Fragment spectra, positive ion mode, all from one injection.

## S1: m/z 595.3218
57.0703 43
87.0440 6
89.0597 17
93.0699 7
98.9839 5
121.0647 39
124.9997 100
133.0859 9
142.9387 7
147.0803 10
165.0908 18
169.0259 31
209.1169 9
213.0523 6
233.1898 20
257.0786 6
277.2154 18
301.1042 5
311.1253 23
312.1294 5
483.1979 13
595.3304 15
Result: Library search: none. Ranked ion formulas (unconfirmed): C33H48NaO8+, score 0.14. Small ions: 133.0859 C6H13O3+, 93.0699 C7H9+, 89.0597 C4H9O2+, 87.0440 C4H7O2+, 57.0703 C4H9+. Possible markers: 89.0597 (polyethylene glycol unit). Observed at 5.7 min.

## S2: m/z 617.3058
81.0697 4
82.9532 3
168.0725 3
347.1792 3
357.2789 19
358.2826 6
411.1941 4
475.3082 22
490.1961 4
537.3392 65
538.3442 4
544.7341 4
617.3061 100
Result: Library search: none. No formula scored well. Neutral losses: HPO3 to 537.3392. Small ions: 81.0697 C6H9+. Observed at 5.7 min.

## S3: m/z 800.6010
319.2422 4
337.2519 32 C24H33O+
338.2556 14
355.2635 100 C24H35O2+
356.2667 47
357.2747 18
373.2733 59 C24H37O3+
374.2769 29
375.2820 4
408.3109 66 C24H42NO4+
409.3153 27
410.3174 7
Result: Best ion formula, uncertain: C48H82NO8+. This ion alone may not settle the call. Observed at 5.8 min.

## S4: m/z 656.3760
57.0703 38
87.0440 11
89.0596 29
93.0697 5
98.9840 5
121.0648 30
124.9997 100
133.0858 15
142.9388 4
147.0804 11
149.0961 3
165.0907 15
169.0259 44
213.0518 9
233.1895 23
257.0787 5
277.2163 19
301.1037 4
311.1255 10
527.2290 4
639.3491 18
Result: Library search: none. Ranked ion formulas (unconfirmed): C30H59NO12P+, score 0.24; C35H55NNaO9+, score 0.13. Neutral losses: NH3 to 639.3491. Small ions: 121.0648 C8H9O+, 89.0596 C4H9O2+, 87.0440 C4H7O2+, 57.0703 C4H9+. Possible markers: 89.0596 (polyethylene glycol unit). Observed at 5.8 min.

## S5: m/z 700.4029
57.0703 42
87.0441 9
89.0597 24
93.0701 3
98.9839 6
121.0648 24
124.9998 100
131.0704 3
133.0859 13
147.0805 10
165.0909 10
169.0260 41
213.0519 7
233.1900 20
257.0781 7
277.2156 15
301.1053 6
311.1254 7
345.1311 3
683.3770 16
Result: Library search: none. Ranked ion formulas (unconfirmed): C37H59NNaO10+, score 0.33. Neutral losses: NH3 to 683.3770. Small ions: 133.0859 C6H13O3+, 121.0648 C8H9O+, 89.0597 C4H9O2+, 87.0441 C4H7O2+, 57.0703 C4H9+. Possible markers: 89.0597 (polyethylene glycol unit). Observed at 5.8 min.

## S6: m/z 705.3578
57.0705 6 C4H9+
60.8904 6
89.0596 12 C4H9O2+
142.1224 6
179.1100 6
213.2454 8
223.8081 7
311.1277 14 C19H19O4+
315.1111 8
367.1150 8
563.3563 11
625.3950 51 C32H58NaO10+ (HPO3 lost)
626.3946 10
705.3593 100 precursor
Result: C32H59NaO13P+; most likely C32H59O13P as [M+Na]+. No structure assigned. This ion alone may not settle the call. Observed at 5.8 min.

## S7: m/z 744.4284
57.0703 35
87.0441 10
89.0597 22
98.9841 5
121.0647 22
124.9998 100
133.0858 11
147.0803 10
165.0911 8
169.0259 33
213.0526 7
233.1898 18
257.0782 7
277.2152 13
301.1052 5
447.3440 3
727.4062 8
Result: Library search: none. Ranked ion formulas (unconfirmed): C34H67NO14P+, score 0.21. Small ions: 89.0597 C4H9O2+, 87.0441 C4H7O2+, 57.0703 C4H9+. Possible markers: 89.0597 (polyethylene glycol unit). Observed at 5.8 min.

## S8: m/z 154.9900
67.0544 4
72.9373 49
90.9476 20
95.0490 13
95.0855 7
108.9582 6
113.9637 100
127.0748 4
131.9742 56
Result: Reads as inorganic or metal-containing ion. Observed at 5.8 min.

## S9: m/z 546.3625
57.0704 17 C4H9+
73.0286 4
87.0443 17 C4H7O2+
89.0597 100 C4H9O2+
121.0646 35 C8H9O+
131.0700 4
133.0860 52 C6H13O3+
135.0806 23 C9H11O+
147.0805 11 C10H11O+
177.1123 16 C8H17O4+
199.1194 4
201.1289 3
203.1431 11 C14H19O+
247.1696 25 C16H23O2+
279.0478 4
291.1927 9
306.3620 3
311.1230 3
313.1195 3
447.3492 4
Result: C28H52NO9+; most likely C28H48O9 as [M+NH4]+. No structure assigned. Observed at 5.8 min.

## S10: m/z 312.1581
69.0701 13 C5H9+
84.0808 7 C5H10N+ tetrahydropyridinium (piperidine type)
86.0965 8 C5H12N+
112.0756 51 C6H10NO+
131.0491 7 C9H7O+
141.0698 19 C11H9+
142.9385 17
161.0597 7 C10H9O2+
164.1070 5 C10H14NO+
169.0647 49 C12H9O+
170.0681 4
197.0594 19 C13H9O2+
199.0752 18 C13H11O2+
227.0703 100 C14H11O3+ (C5H11N lost)
228.0740 6
312.1590 26 precursor
Result: Likely Piperettine, O=C(C=CC=CC=Cc1ccc2c(c1)OCO2)N1CCCCC1 (C19H21NO3, [M+H]+). Likely class: Benzodioxoles. Observed at 5.8 min.
Structure candidates for C19H21NO3 [M+H]+, most likely first: 0.72 Piperettine, O=C(C=CC=CC=Cc1ccc2c(c1)OCO2)N1CCCCC1 | 0.28 other

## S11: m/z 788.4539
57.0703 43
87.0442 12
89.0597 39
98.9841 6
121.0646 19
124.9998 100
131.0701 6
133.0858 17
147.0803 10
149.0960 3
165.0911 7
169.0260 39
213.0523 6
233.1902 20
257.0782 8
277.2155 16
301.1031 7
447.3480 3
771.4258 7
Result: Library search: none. No formula scored well. Small ions: 89.0597 C4H9O2+, 87.0442 C4H7O2+, 57.0703 C4H9+. Possible markers: 89.0597 (polyethylene glycol unit). Observed at 5.9 min.

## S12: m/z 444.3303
57.0703 26 C4H9+
73.0285 10 C3H5O2+
80.0545 8
87.0440 8 C4H7O2+
89.0597 100
90.0631 7
90.9766 7
102.0677 6
113.9636 7
121.0647 22 C8H9O+
133.0858 54
147.0800 7 C10H11O+
149.0963 5 C10H13O+
165.0912 14 C10H13O2+
177.1120 19
209.1174 6 C12H17O3+
211.9314 6
259.1348 5
277.2161 5
283.1750 5
315.1794 23 C16H27O6+
427.3058 6 C24H43O6+ (NH3 lost)
Result: Likely CC(C)(C)CC(C)(C)c1ccc(OCCOCCOCCOCCOCCO)cc1 (C24H42O6, [M+NH4]+). Likely class: Benzene and substituted derivatives. Observed at 5.9 min.
Structure candidates for C24H42O6 [M+NH4]+, most likely first: 0.74 CC(C)(C)CC(C)(C)c1ccc(OCCOCCOCCOCCOCCO)cc1 | 0.26 other

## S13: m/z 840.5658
57.0703 6 C4H9+
87.0441 39 C4H7O2+
89.0596 100 C4H9O2+
131.0702 10 C6H11O3+
133.0858 61 C6H13O3+
175.0965 7 C8H15O4+
177.1120 16 C8H17O4+
Result: Tentatively Triton X-100.14, CC(C)(C)CC(C)(C)c1ccc(OCCOCCOCCOCCOCCOCCOCCOCCOCCOCCOCCOCCOCCOCCO)cc1 (C42H78O15, [M+NH4]+). Observed at 5.9 min.
Structure candidates for C42H78O15 [M+NH4]+, most likely first: 0.59 Triton X-100.14, CC(C)(C)CC(C)(C)c1ccc(OCCOCCOCCOCCOCCOCCOCCOCCOCCOCCOCCOCCOCCOCCO)cc1 | 0.12 CCCCCCCCc1ccc(OCCOCCOCCOCCOCCOCCOCCOCCOCCOCCOCCOCCOCCOCCO)cc1 | 0.29 other

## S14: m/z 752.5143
57.0703 6 C4H9+
87.0441 31 C4H7O2+
89.0597 100 C4H9O2+
131.0702 10 C6H11O3+
133.0858 64 C6H13O3+
175.0965 7 C8H15O4+
177.1120 17 C8H17O4+
Result: Likely CC(C)(C)CC(C)(C)c1ccc(OCCOCCOCCOCCOCCOCCOCCOCCOCCOCCOCCOCCO)cc1 (C38H70O13, [M+NH4]+). Likely class: Benzene and substituted derivatives. Observed at 5.9 min.
Structure candidates for C38H70O13 [M+NH4]+, most likely first: 0.73 CC(C)(C)CC(C)(C)c1ccc(OCCOCCOCCOCCOCCOCCOCCOCCOCCOCCOCCOCCO)cc1 | 0.04 CCCCCCCCc1ccc(OCCOCCOCCOCCOCCOCCOCCOCCOCCOCCOCCOCCO)cc1 | 0.23 other

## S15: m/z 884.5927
57.0703 6 C4H9+
87.0441 42 C4H7O2+
89.0597 100 C4H9O2+
131.0702 11 C6H11O3+
133.0858 63 C6H13O3+
175.0966 7 C8H15O4+
177.1120 17 C8H17O4+
Result: Tentatively CC(C)(C)CC(C)(C)c1ccc(OCCOCCOCCOCCOCCOCCOCCOCCOCCOCCOCCOCCOCCOCCOCCO)cc1 (C44H82O16, [M+NH4]+). Observed at 5.9 min.
Structure candidates for C44H82O16 [M+NH4]+, most likely first: 0.54 CC(C)(C)CC(C)(C)c1ccc(OCCOCCOCCOCCOCCOCCOCCOCCOCCOCCOCCOCCOCCOCCOCCO)cc1 | 0.46 other

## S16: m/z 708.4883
57.0703 8 C4H9+
87.0441 28 C4H7O2+
89.0597 100 C4H9O2+
131.0702 10 C6H11O3+
133.0858 66 C6H13O3+
147.0803 3
175.0964 7 C8H15O4+
177.1121 21 C8H17O4+
209.1171 3
Result: Tentatively Octoxynol-11, CC(C)(C)CC(C)(C)c1ccc(OCCOCCOCCOCCOCCOCCOCCOCCOCCOCCOCCO)cc1 (C36H66O12, [M+NH4]+). Likely class: Benzene and substituted derivatives. Observed at 5.9 min.
Structure candidates for C36H66O12 [M+NH4]+, most likely first: 0.64 Octoxynol-11, CC(C)(C)CC(C)(C)c1ccc(OCCOCCOCCOCCOCCOCCOCCOCCOCCOCCOCCO)cc1 | 0.36 other

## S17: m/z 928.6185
57.0703 8 C4H9+
73.0650 3
87.0441 44 C4H7O2+
89.0597 100 C4H9O2+
131.0703 11 C6H11O3+
133.0858 58 C6H13O3+
147.0803 3
175.0963 8 C8H15O4+
177.1121 16 C8H17O4+
447.3460 5 C28H47O4+
Result: C46H90NO17+; most likely C46H86O17 as [M+NH4]+. No structure assigned. Observed at 5.9 min.
Structure candidates for C46H86O17 [M+NH4]+, most likely first: 0.41 CC(C)(C)CC(C)(C)c1ccc(OCCOCCOCCOCCOCCOCCOCCOCCOCCOCCOCCOCCOCCOCCOCCOCCO)cc1 | 0.06 CCCCCCCCc1ccc(OCCOCCOCCOCCOCCOCCOCCOCCOCCOCCOCCOCCOCCOCCOCCOCCO)cc1 | 0.53 other

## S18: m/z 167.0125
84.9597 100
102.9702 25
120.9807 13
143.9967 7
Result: Reads as inorganic or metal-containing ion. Observed at 6.0 min.

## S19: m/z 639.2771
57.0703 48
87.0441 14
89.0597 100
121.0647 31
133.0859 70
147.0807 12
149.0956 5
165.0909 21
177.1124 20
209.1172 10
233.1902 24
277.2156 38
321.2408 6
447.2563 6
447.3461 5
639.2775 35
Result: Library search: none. Ranked ion formulas (unconfirmed): C35H43O11+, score 0.26; C33H44NaO11+, score 0.09. Small ions: 133.0859 C6H13O3+, 89.0597 C4H9O2+, 87.0441 C4H7O2+, 57.0703 C4H9+. Possible markers: 133.0859 (polyethylene glycol unit), 89.0597 (polyethylene glycol unit). Observed at 6.0 min.

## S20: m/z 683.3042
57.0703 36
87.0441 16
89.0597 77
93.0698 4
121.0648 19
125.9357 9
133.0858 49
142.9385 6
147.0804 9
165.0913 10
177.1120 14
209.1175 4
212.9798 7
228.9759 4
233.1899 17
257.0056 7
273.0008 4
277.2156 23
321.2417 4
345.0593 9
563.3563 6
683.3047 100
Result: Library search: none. No formula scored well. Small ions: 121.0648 C8H9O+, 93.0698 C7H9+, 89.0597 C4H9O2+, 87.0441 C4H7O2+, 57.0703 C4H9+. Possible markers: 89.0597 (polyethylene glycol unit). Observed at 6.0 min.

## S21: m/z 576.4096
57.0703 46 C4H9+
87.0441 14 C4H7O2+
89.0597 100 C4H9O2+
121.0646 24 C8H9O+
131.0703 3
133.0858 73 C6H13O3+
147.0805 14 C10H11O+
165.0910 19 C10H13O2+
177.1123 21 C8H17O4+
209.1173 4 C12H17O3+
233.1899 34 C16H25O+
234.1937 4
259.2064 3
277.2154 32 C18H29O2+
321.2411 8
327.2015 12 C14H31O8+
447.2579 8 C22H39O9+
447.3478 4 C28H47O4+
559.3836 8 C30H55O9+ (NH3 lost)
576.4082 4 precursor
Result: Tentatively Anapoe-X-114, CC(C)(C)CC(C)(C)c1ccc(OCCOCCOCCOCCOCCOCCOCCOCCO)cc1 (C30H54O9, [M+NH4]+). Observed at 6.0 min.
Structure candidates for C30H54O9 [M+NH4]+, most likely first: 0.54 Anapoe-X-114, CC(C)(C)CC(C)(C)c1ccc(OCCOCCOCCOCCOCCOCCOCCOCCO)cc1 | 0.11 CCCCCCCCc1ccc(OCCOCCOCCOCCOCCOCCOCCOCCO)cc1 | 0.35 other

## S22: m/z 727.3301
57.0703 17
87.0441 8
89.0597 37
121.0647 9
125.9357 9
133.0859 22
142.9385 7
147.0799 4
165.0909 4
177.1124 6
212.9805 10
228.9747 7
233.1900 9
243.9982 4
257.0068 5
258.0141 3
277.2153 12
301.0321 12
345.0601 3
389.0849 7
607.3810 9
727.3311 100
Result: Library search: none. No formula scored well. Small ions: 133.0859 C6H13O3+, 89.0597 C4H9O2+, 87.0441 C4H7O2+, 57.0703 C4H9+. Possible markers: 133.0859 (polyethylene glycol unit), 89.0597 (polyethylene glycol unit). Observed at 6.0 min.

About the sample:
Organism or sample type: Homo sapiens
Acquired on: Q Exactive
Sample: treatment: stored in buffer; method: C18 RP UHPLC positive, Q Exactive; material: stool
Data set: Neurogerm Core buffer-stored samples.
